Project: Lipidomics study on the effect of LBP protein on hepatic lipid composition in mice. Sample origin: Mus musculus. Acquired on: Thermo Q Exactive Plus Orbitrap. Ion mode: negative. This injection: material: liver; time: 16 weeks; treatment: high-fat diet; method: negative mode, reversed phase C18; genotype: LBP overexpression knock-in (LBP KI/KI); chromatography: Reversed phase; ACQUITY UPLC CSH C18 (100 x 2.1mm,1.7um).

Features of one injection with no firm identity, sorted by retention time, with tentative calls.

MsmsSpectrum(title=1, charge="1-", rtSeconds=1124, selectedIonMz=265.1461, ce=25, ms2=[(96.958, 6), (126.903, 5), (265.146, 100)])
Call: Reads as inorganic or metal-containing ion.

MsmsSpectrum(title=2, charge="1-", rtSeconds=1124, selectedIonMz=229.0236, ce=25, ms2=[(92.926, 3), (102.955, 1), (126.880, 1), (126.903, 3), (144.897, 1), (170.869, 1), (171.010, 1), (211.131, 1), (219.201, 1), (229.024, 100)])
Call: Reads as inorganic or metal-containing ion.

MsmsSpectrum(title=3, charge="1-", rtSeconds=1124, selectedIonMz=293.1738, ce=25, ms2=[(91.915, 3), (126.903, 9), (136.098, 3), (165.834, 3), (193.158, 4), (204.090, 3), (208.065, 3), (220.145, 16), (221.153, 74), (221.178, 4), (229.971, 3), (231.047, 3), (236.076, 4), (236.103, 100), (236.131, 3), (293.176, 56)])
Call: Candidate ion formulas, none certain: C17H25O4-, score 0.91. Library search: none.

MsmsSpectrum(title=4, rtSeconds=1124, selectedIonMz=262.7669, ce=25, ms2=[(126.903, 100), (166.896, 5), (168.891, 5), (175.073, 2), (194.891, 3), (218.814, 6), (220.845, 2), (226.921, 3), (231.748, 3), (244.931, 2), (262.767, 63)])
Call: Reads as inorganic or metal-containing ion.

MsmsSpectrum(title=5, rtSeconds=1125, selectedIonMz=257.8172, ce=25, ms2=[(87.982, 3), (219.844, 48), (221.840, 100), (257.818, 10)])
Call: Reads as inorganic or metal-containing ion. A better scan would help confirm this.

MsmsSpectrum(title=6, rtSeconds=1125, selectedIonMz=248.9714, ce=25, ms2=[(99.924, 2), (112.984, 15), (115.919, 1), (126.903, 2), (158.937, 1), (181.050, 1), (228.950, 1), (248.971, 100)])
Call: Reads as inorganic or metal-containing ion.

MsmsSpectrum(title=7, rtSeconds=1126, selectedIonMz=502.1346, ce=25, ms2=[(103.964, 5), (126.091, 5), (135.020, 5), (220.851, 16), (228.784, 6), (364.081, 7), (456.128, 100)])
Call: Mass differences fit CH2O2 to 456.128. No confident formula. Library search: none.

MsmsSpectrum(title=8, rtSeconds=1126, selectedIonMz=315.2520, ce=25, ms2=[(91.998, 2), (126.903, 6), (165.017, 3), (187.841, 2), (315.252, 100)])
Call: Best ion formula, uncertain: C18H35O4-. A better scan would help confirm this.

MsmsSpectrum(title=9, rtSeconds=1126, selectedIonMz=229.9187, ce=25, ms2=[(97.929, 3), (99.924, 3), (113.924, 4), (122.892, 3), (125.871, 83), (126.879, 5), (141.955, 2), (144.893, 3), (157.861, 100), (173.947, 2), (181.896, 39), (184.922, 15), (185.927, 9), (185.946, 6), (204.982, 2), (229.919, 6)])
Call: Reads as inorganic or metal-containing ion. The spectrum may be mixed.

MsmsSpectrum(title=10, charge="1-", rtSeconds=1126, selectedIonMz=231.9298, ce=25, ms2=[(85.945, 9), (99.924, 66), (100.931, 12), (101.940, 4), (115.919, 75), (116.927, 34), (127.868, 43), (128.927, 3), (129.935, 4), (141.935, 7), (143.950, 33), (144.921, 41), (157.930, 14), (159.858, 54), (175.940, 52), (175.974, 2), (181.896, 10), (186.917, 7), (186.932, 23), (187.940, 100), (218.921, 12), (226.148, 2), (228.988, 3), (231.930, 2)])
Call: Reads as inorganic or metal-containing ion.

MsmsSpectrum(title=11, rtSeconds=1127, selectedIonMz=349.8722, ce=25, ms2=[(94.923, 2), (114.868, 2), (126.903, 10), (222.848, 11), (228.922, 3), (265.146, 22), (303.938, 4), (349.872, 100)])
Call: Reads as inorganic or metal-containing ion.

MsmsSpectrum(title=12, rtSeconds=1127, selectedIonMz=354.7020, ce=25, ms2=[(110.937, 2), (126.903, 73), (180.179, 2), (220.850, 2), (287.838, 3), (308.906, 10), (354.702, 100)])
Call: Reads as inorganic or metal-containing ion.

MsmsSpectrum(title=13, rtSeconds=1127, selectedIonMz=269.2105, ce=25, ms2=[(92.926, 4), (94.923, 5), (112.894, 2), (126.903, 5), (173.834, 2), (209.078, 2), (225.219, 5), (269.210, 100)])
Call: Best ion formula, uncertain: C16H29O3-.

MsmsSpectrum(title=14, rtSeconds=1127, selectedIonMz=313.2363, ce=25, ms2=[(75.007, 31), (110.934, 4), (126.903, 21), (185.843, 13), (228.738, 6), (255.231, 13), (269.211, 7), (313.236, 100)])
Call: Best ion formula, uncertain: C18H33O4-. A better scan would help confirm this.

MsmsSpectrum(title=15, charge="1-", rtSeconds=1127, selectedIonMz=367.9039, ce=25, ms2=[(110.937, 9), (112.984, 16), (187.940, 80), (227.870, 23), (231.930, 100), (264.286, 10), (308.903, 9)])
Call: Reads as inorganic or metal-containing ion.

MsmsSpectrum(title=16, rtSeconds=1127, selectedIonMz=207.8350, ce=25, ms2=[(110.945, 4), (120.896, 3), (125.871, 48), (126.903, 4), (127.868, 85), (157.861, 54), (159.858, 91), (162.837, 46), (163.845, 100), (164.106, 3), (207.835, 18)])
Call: Reads as inorganic or metal-containing ion.

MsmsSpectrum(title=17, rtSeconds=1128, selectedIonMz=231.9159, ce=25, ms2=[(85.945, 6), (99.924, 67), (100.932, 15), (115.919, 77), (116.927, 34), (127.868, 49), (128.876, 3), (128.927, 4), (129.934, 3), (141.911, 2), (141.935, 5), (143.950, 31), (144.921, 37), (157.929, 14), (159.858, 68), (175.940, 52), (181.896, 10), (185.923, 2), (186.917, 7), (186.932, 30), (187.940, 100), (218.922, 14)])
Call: Reads as inorganic or metal-containing ion. The spectrum may be mixed.

MsmsSpectrum(title=18, charge="1-", rtSeconds=1128, selectedIonMz=333.1332, ce=25, ms2=[(91.041, 2), (126.878, 2), (126.903, 4), (265.146, 100, "C12H25O4S- loss of CHNaO2"), (265.179, 3)])
Call: [M-H+HCOONa]- of C12H26O4S; a weak lead is Dodecyl sulfate, CCCCCCCCCCCCOS(=O)(=O)O or something close to it. Another ion of the same compound would help confirm this.

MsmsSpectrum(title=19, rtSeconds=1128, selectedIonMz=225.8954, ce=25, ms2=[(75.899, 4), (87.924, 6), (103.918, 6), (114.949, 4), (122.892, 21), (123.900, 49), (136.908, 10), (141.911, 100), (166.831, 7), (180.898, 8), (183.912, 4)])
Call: Reads as inorganic or metal-containing ion.
